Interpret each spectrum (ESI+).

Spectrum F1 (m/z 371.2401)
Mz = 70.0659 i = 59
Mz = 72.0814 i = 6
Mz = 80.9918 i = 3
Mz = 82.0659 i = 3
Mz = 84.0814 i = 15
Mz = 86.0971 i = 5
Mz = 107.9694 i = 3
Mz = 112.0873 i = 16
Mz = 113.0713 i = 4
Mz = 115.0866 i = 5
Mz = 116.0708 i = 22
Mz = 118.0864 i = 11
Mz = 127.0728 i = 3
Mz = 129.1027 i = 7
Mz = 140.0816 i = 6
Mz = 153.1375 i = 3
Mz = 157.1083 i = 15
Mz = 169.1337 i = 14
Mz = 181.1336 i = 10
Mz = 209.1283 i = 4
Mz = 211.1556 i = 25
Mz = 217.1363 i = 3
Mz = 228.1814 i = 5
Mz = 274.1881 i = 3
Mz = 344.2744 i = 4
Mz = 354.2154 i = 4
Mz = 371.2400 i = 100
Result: Tentatively Arg-Val-Pro, CC(C)C(NC(=O)C(N)CCCN=C(N)N)C(=O)N1CCCC1C(=O)O or a related isomer (C16H30N6O4, [M+H]+). Likely class: Carboxylic acids and derivatives. Elutes at 254 s.
Annotated peaks: m/z 371.2400 C16H31N6O4+ precursor | m/z 354.2154 C16H28N5O4+ | m/z 274.1881 C11H24N5O3+ | m/z 228.1814 C10H22N5O+ | m/z 211.1556 C10H19N4O+ | m/z 209.1283 C11H17N2O2+ | m/z 181.1336 C10H17N2O+ | m/z 169.1337 C9H17N2O+ | m/z 157.1083 C6H13N4O+ | m/z 140.0816 C6H10N3O+ | m/z 129.1027 C6H13N2O+ | m/z 118.0864 C5H12NO2+ | m/z 116.0708 C5H10NO2+ | m/z 115.0866 C5H11N2O+ | m/z 113.0713 C5H9N2O+ | m/z 112.0873 C5H10N3+ | m/z 86.0971 C5H12N+ | m/z 84.0814 C5H10N+ | m/z 82.0659 C5H8N+ | m/z 72.0814 C4H10N+ | m/z 70.0659 C4H8N+
Candidates for C16H30N6O4 [M+H]+, with the chance of each: Arg-Val-Pro, CC(C)C(NC(=O)C(N)CCCN=C(N)N)C(=O)N1CCCC1C(=O)O (41%) | not listed (59%)

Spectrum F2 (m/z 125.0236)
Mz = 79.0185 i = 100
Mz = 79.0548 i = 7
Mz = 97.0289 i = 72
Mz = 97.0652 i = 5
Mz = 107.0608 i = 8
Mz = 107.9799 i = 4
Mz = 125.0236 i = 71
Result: C6H5O3+; most likely C6H4O3 as [M+H]+. No structure assigned. Elutes at 258 s.
Annotated peaks: m/z 125.0236 C6H5O3+ precursor | m/z 97.0289 C5H5O2+ | m/z 79.0185 C5H3O+
Candidates for C6H4O3 [M+H]+, with the chance of each: 2,5-Furandicarboxaldehyde, O=Cc1ccc(C=O)o1 (12%) | 6-oxopyran-3-carbaldehyde, O=Cc1ccc(=O)oc1 (4%) | 2-(5-oxofuran-2-ylidene)acetaldehyde, O=CC=C1C=CC(=O)O1 (4%) | 7,8-dioxabicyclo[4.2.0]octa-1,3,5-trien-2-ol, Oc1cccc2ooc12 (3%) | not listed (77%)

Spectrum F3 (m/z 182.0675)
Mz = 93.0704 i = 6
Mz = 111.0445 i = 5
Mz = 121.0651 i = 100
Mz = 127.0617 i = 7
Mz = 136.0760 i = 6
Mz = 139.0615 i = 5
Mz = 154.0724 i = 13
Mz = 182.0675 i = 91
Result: C6H8N5O2+; most likely C6H7N5O2 as [M+H]+. No structure assigned. Elutes at 248 s.

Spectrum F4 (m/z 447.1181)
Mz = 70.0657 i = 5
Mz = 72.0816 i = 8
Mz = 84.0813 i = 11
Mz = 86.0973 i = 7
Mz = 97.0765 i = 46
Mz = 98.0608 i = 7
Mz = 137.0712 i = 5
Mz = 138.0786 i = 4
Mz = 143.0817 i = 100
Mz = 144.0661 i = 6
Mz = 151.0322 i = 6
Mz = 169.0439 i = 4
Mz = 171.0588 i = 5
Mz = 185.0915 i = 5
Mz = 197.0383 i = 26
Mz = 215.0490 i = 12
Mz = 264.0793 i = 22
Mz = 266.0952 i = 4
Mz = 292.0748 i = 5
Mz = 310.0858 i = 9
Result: [M+H]+ of C16H22N4O9S; best candidate, uncertain: Cephamycin C, COC1(NC(=O)CCCC(N)C(=O)O)C(=O)N2C(C(=O)O)=C(COC(N)=O)CSC21. Elutes at 272 s.
Annotated peaks: m/z 310.0858 C13H16N3O4S+ | m/z 292.0748 C13H14N3O3S+ | m/z 185.0915 C8H13N2O3+ | m/z 171.0588 C7H11N2OS+ | m/z 169.0439 C7H9N2OS+ | m/z 151.0322 C7H7N2S+ | m/z 144.0661 C6H10NO3+ | m/z 143.0817 C6H11N2O2+ | m/z 137.0712 C7H9N2O+ | m/z 98.0608 C5H8NO+ | m/z 97.0765 C5H9N2+ | m/z 86.0973 C5H12N+ | m/z 84.0813 C5H10N+ | m/z 72.0816 C4H10N+ | m/z 70.0657 C4H8N+
Candidates for C16H22N4O9S [M+H]+, with the chance of each: Cephamycin C, COC1(NC(=O)CCCC(N)C(=O)O)C(=O)N2C(C(=O)O)=C(COC(N)=O)CSC21 (67%) | not listed (33%)

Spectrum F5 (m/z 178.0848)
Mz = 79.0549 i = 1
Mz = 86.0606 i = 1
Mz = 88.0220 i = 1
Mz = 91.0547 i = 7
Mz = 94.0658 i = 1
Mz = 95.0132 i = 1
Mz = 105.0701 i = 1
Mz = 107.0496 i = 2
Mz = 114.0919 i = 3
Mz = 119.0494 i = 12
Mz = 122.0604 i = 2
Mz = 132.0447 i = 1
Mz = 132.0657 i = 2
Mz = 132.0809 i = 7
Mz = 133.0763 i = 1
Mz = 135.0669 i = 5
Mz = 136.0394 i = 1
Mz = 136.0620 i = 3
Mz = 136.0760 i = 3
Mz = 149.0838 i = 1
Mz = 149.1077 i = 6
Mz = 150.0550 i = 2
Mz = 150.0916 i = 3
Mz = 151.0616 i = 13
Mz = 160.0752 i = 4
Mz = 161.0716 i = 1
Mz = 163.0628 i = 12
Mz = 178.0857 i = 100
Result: Losses from the precursor: H2O to 160.0752, C2H4 to 150.0550. By mass alone: 151.0616 C6H7N4O+, 150.0916 C9H12NO+, 136.0760 C8H10NO+, 136.0620 C5H6N5+, 135.0669 C6H7N4+, 133.0763 C8H9N2+, 132.0809 C9H10N+, 122.0604 C7H8NO+, 114.0919 C6H12NO+, 107.0496 C7H7O+, 105.0701 C8H9+, 95.0132 C5H3O2+, 94.0658 C6H8N+, 91.0547 C7H7+, 86.0606 C4H8NO+, 79.0549 C6H7+. Possible markers: 136.0760 (tyrosine immonium), 136.0620 (protonated adenine), 91.0547 (benzyl or tropylium). Elutes at 278 s.

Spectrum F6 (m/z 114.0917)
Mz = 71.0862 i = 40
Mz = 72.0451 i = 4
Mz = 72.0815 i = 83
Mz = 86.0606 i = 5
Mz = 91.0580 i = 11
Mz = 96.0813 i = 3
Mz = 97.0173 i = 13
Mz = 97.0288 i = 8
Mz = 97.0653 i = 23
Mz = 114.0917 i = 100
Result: C6H12NO+; most likely C6H11NO as [M+H]+. No structure assigned. Elutes at 257 s.
Annotated peaks: m/z 114.0917 C6H12NO+ precursor | m/z 97.0653 C6H9O+ | m/z 96.0813 C6H10N+ | m/z 86.0606 C4H8NO+ | m/z 72.0815 C4H10N+ | m/z 72.0451 C3H6NO+ | m/z 71.0862 C5H11+

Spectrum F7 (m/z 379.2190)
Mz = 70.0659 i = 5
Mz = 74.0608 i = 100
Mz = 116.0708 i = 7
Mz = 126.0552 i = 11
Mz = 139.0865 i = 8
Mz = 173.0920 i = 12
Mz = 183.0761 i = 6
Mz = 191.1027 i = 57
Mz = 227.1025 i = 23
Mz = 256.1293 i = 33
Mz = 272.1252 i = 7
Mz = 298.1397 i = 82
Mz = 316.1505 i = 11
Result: By mass alone: 173.0920 C7H13N2O3+, 139.0865 C7H11N2O+, 126.0552 C6H8NO2+, 116.0708 C5H10NO2+, 74.0608 C3H8NO+. Formula candidates: C15H31N4O7+ (69% of fragment height). Elutes at 253 s.

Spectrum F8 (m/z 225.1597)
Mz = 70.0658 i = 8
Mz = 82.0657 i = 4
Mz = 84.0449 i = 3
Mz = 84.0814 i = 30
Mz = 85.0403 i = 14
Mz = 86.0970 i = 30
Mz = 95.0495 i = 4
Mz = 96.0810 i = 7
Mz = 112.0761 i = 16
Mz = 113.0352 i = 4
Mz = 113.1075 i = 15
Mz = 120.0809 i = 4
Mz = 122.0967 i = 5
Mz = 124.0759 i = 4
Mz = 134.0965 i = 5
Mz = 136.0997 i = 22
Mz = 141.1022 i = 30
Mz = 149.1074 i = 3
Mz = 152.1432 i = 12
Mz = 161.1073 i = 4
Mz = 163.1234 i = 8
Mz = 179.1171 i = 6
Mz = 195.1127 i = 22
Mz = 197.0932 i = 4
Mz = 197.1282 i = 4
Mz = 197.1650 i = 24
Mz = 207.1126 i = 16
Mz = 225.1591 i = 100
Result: C12H21N2O2+; most likely C12H20N2O2 as [M+H]+. No structure assigned. Elutes at 271 s.
Annotated peaks: m/z 225.1591 C12H21N2O2+ precursor | m/z 197.1650 C11H21N2O+ | m/z 197.1282 C10H17N2O2+ | m/z 195.1127 C10H15N2O2+ | m/z 163.1234 C10H15N2+ | m/z 161.1073 C10H13N2+ | m/z 152.1432 C10H18N+ | m/z 149.1074 C9H13N2+ | m/z 141.1022 C7H13N2O+ | m/z 136.0997 C8H12N2+• | m/z 134.0965 C9H12N+ | m/z 124.0759 C7H10NO+ | m/z 122.0967 C8H12N+ | m/z 120.0809 C8H10N+ | m/z 113.1075 C6H13N2+ | m/z 113.0352 C4H5N2O2+ | m/z 112.0761 C6H10NO+ | m/z 96.0810 C6H10N+ | m/z 95.0495 C6H7O+ | m/z 86.0970 C5H12N+ | m/z 85.0403 C3H5N2O+ | m/z 84.0814 C5H10N+ | m/z 84.0449 C4H6NO+ | m/z 82.0657 C5H8N+ | m/z 70.0658 C4H8N+

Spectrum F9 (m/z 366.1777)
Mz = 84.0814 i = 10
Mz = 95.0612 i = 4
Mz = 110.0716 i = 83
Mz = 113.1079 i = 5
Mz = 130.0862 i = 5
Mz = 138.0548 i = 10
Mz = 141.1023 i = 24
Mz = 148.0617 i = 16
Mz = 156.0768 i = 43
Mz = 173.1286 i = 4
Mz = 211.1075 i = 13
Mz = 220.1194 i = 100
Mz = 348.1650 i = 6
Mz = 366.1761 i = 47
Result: Losses from the precursor: C6H10O4 to 220.1194. Formula candidates: C16H24N5O5+ (93% of fragment height). The first would be C16H23N5O5 as [M+H]+. Under C16H24N5O5+: fragment formulas: 211.1075 C10H15N2O3+, 173.1286 C8H17N2O2+, 156.0768 C6H10N3O2+, 148.0617 C6H6N5+, 141.1023 C7H13N2O+, 138.0548 C7H8NO2+, 130.0862 C6H12NO2+, 113.1079 C6H13N2+, 110.0716 C5H8N3+, 95.0612 C5H7N2+, 84.0814 C5H10N+. Elutes at 270 s.

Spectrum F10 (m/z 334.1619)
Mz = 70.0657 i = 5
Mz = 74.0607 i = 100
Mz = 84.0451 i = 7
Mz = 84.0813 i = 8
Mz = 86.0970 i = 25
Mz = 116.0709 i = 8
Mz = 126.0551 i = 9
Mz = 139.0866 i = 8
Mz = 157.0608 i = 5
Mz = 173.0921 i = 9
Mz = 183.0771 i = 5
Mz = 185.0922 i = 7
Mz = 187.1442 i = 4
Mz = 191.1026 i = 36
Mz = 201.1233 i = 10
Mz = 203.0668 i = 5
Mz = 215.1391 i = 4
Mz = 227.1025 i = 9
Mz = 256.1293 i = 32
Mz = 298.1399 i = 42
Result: By mass alone: 173.0921 C7H13N2O3+, 139.0866 C7H11N2O+, 126.0551 C6H8NO2+, 116.0709 C5H10NO2+, 86.0970 C5H12N+, 84.0813 C5H10N+, 84.0451 C4H6NO+, 74.0607 C3H8NO+. Possible markers: 86.0970 (leucine or isoleucine immonium). Elutes at 257 s.

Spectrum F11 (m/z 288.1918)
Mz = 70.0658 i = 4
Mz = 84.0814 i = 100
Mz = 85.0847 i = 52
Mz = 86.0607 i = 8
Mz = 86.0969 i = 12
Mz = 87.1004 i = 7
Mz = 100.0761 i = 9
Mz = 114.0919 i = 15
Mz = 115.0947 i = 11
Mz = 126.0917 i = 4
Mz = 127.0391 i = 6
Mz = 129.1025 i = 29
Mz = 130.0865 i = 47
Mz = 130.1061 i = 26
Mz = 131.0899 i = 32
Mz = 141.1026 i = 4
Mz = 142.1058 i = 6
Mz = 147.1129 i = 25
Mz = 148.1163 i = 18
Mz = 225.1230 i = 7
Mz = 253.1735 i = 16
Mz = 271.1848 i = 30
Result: C13H26N3O4+; most likely C13H25N3O4 as [M+H]+. No structure assigned. Likely class: Carboxylic acids and derivatives. Elutes at 250 s.
Annotated peaks: m/z 225.1230 C11H17N2O3+ | m/z 147.1129 C6H15N2O2+ | m/z 141.1026 C7H13N2O+ | m/z 130.0865 C6H12NO2+ | m/z 129.1025 C6H13N2O+ | m/z 127.0391 C6H7O3+ | m/z 126.0917 C7H12NO+ | m/z 114.0919 C6H12NO+ | m/z 100.0761 C5H10NO+ | m/z 86.0969 C5H12N+ | m/z 86.0607 C4H8NO+ | m/z 84.0814 C5H10N+ | m/z 70.0658 C4H8N+

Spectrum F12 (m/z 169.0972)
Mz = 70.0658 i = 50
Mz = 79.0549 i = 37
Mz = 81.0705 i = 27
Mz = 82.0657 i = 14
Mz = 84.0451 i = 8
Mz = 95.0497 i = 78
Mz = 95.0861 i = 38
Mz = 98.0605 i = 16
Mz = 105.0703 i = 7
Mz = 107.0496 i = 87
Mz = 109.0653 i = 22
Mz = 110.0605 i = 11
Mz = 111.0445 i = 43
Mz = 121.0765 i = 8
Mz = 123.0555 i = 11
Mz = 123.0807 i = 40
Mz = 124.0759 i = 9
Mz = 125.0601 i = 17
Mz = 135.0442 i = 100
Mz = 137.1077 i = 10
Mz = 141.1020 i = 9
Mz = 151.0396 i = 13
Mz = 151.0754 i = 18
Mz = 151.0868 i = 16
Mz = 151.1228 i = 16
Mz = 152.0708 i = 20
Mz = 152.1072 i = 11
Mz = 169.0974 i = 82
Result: The ion is C8H13N2O2+. Elutes at 256 s.
Annotated peaks: m/z 169.0974 C8H13N2O2+ precursor | m/z 152.0708 C8H10NO2+ | m/z 151.0868 C8H11N2O+ | m/z 141.1020 C7H13N2O+ | m/z 125.0601 C7H9O2+ | m/z 124.0759 C7H10NO+ | m/z 123.0555 C6H7N2O+ | m/z 121.0765 C7H9N2+ | m/z 111.0445 C6H7O2+ | m/z 110.0605 C6H8NO+ | m/z 109.0653 C7H9O+ | m/z 107.0496 C7H7O+ | m/z 98.0605 C5H8NO+ | m/z 95.0861 C7H11+ | m/z 95.0497 C6H7O+ | m/z 84.0451 C4H6NO+ | m/z 82.0657 C5H8N+ | m/z 81.0705 C6H9+ | m/z 79.0549 C6H7+ | m/z 70.0658 C4H8N+

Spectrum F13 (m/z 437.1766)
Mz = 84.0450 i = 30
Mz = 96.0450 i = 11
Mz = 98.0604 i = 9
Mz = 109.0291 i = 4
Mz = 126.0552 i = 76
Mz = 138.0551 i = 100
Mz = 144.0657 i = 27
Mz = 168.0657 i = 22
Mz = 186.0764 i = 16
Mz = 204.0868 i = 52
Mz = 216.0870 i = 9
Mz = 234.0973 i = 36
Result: Tentatively (NAG)(anMUR)-None, CC(=O)NC1C(OC2C3COC(O3)C(N)C2OC(C)C(=O)O)OC(CO)C(O)C1O or a related isomer (C17H28N2O11, [M+H]+). Likely class: Organooxygen compounds. Elutes at 276 s.
Annotated peaks: m/z 234.0973 C9H16NO6+ | m/z 216.0870 C9H14NO5+ | m/z 204.0868 C8H14NO5+ | m/z 186.0764 C8H12NO4+ | m/z 168.0657 C8H10NO3+ | m/z 144.0657 C6H10NO3+ | m/z 138.0551 C7H8NO2+ | m/z 126.0552 C6H8NO2+ | m/z 109.0291 C6H5O2+ | m/z 98.0604 C5H8NO+ | m/z 96.0450 C5H6NO+ | m/z 84.0450 C4H6NO+
Candidates for C17H28N2O11 [M+H]+, with the chance of each: (NAG)(anMUR)-None, CC(=O)NC1C(OC2C3COC(O3)C(N)C2OC(C)C(=O)O)OC(CO)C(O)C1O (10%) | not listed (90%)

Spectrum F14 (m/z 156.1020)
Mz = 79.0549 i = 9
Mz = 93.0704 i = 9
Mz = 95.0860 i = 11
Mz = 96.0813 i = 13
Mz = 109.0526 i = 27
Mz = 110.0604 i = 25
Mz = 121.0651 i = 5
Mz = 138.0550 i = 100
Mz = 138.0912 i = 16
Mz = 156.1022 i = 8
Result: C8H14NO2+; most likely C8H13NO2 as [M+H]+. No structure assigned. Some main peaks are unassigned, so the spectrum may be mixed. Elutes at 276 s.

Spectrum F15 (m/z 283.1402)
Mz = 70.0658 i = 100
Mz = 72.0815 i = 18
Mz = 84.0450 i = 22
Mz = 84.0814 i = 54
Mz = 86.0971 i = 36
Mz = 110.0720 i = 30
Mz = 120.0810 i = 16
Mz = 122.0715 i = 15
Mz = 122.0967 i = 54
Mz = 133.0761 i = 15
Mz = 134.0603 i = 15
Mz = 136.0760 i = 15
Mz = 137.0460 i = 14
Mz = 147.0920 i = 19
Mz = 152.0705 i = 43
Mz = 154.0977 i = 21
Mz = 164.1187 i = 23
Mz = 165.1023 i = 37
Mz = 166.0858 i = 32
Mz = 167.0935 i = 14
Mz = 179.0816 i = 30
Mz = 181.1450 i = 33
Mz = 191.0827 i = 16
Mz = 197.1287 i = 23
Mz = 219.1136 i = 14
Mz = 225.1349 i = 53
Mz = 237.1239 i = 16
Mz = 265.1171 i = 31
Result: Losses from the precursor: C5H7NO3 to 154.0977. Formula candidates: C12H19N4O4+ (92% of fragment height). The first would be C12H18N4O4 as [M+H]+. Under C12H19N4O4+: fragment formulas: 225.1349 C10H17N4O2+, 197.1287 C10H17N2O2+, 191.0827 C10H11N2O2+, 181.1450 C9H17N4+, 179.0816 C9H11N2O2+, 167.0935 C7H11N4O+, 166.0858 C9H12NO2+, 165.1023 C9H13N2O+, 164.1187 C9H14N3+, 154.0977 C7H12N3O+, 152.0705 C8H10NO2+, 147.0920 C9H11N2+, 137.0460 C5H5N4O+, 136.0760 C8H10NO+, 134.0603 C8H8NO+, 133.0761 C8H9N2+, 122.0967 C8H12N+, 122.0715 C6H8N3+, 120.0810 C8H10N+, 110.0720 C5H8N3+, 86.0971 C5H12N+, 84.0814 C5H10N+, 84.0450 C4H6NO+, 72.0815 C4H10N+, 70.0658 C4H8N+. Elutes at 245 s.

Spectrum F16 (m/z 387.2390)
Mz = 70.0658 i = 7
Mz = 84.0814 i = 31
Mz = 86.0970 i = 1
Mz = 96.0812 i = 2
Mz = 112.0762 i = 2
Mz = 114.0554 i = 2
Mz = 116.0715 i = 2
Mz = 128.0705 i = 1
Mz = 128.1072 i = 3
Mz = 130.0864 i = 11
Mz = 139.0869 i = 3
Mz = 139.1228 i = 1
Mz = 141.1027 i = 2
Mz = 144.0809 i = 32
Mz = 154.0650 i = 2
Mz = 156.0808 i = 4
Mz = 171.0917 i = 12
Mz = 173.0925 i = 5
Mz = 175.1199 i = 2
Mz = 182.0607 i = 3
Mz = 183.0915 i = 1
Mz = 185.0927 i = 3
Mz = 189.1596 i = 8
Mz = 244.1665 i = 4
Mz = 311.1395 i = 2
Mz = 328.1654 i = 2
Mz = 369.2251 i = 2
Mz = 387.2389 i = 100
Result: Best ion formula, uncertain: C21H31N4O3+. Elutes at 260 s.
Annotated peaks: m/z 387.2389 C21H31N4O3+ precursor | m/z 328.1654 C18H22N3O3+ | m/z 244.1665 C11H22N3O3+ | m/z 189.1596 C9H21N2O2+ | m/z 185.0927 C8H13N2O3+ | m/z 183.0915 C12H11N2+ | m/z 182.0607 C12H8NO+ | m/z 175.1199 C6H15N4O2+ | m/z 173.0925 C7H13N2O3+ | m/z 171.0917 C11H11N2+ | m/z 156.0808 C11H10N+ | m/z 154.0650 C11H8N+ | m/z 144.0809 C10H10N+ | m/z 141.1027 C7H13N2O+ | m/z 139.1228 C8H15N2+ | m/z 139.0869 C7H11N2O+ | m/z 130.0864 C6H12NO2+ | m/z 128.1072 C7H14NO+ | m/z 128.0705 C6H10NO2+ | m/z 116.0715 C5H10NO2+ | m/z 114.0554 C5H8NO2+ | m/z 112.0762 C6H10NO+ | m/z 96.0812 C6H10N+ | m/z 86.0970 C5H12N+ | m/z 84.0814 C5H10N+ | m/z 70.0658 C4H8N+

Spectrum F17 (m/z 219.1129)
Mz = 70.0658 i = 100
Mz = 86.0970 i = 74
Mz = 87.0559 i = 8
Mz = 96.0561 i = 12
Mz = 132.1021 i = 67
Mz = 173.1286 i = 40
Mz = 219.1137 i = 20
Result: C12H15N2O2+; most likely C12H14N2O2 as [M+H]+. No structure assigned. Elutes at 253 s.

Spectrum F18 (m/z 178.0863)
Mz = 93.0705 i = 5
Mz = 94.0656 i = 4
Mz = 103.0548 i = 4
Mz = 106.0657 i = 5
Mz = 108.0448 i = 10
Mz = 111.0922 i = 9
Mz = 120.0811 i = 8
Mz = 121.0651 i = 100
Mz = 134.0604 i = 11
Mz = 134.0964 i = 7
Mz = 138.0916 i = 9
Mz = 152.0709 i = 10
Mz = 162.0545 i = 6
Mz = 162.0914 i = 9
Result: Tentatively N-Acetyldopamine, CC(=O)NCCc1ccc(O)c(O)c1 or a related isomer (C10H13NO3, [M+H-H2O]+). Elutes at 249 s.
Annotated peaks: m/z 162.0545 C9H8NO2+ | m/z 152.0709 C8H10NO2+ | m/z 134.0964 C9H12N+ | m/z 134.0604 C8H8NO+ | m/z 121.0651 C8H9O+ | m/z 120.0811 C8H10N+ | m/z 108.0448 C6H6NO+ | m/z 106.0657 C7H8N+ | m/z 103.0548 C8H7+ | m/z 94.0656 C6H8N+ | m/z 93.0705 C7H9+
Candidates for C10H13NO3 [M+H-H2O]+, with the chance of each: N-Acetyldopamine, CC(=O)NCCc1ccc(O)c(O)c1 (32%) | 2-hydroxy-N-[2-(4-hydroxyphenyl)ethyl]acetamide, O=C(CO)NCCc1ccc(O)cc1 (in silico) (3%) | not listed (65%)

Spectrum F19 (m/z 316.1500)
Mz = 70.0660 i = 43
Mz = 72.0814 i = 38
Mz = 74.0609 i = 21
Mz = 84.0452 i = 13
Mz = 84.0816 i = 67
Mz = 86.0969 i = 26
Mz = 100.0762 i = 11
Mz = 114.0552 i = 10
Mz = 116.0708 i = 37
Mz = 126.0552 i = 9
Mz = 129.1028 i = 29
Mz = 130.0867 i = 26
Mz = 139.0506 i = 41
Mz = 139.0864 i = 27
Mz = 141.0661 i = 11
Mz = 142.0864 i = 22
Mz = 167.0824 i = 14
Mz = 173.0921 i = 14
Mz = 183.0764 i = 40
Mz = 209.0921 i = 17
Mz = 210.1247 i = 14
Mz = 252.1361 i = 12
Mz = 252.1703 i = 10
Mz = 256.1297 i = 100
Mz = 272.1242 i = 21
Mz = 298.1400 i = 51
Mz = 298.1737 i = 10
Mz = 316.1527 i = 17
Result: C13H22N3O6+; most likely C13H21N3O6 as [M+H]+. No structure assigned. Elutes at 247 s.
Annotated peaks: m/z 316.1527 C13H22N3O6+ precursor | m/z 298.1400 C13H20N3O5+ | m/z 272.1242 C11H18N3O5+ | m/z 256.1297 C11H18N3O4+ | m/z 210.1247 C10H16N3O2+ | m/z 209.0921 C10H13N2O3+ | m/z 183.0764 C8H11N2O3+ | m/z 173.0921 C7H13N2O3+ | m/z 167.0824 C8H11N2O2+ | m/z 142.0864 C7H12NO2+ | m/z 141.0661 C6H9N2O2+ | m/z 139.0864 C7H11N2O+ | m/z 139.0506 C6H7N2O2+ | m/z 130.0867 C6H12NO2+ | m/z 129.1028 C6H13N2O+ | m/z 126.0552 C6H8NO2+ | m/z 116.0708 C5H10NO2+ | m/z 114.0552 C5H8NO2+ | m/z 100.0762 C5H10NO+ | m/z 86.0969 C5H12N+ | m/z 84.0816 C5H10N+ | m/z 84.0452 C4H6NO+ | m/z 74.0609 C3H8NO+ | m/z 72.0814 C4H10N+ | m/z 70.0660 C4H8N+

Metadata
Species: Streptomyces cattleya
MS platform: Q Exactive
Medium: R5A
Extract: PBS
Genotype: wild type
Title: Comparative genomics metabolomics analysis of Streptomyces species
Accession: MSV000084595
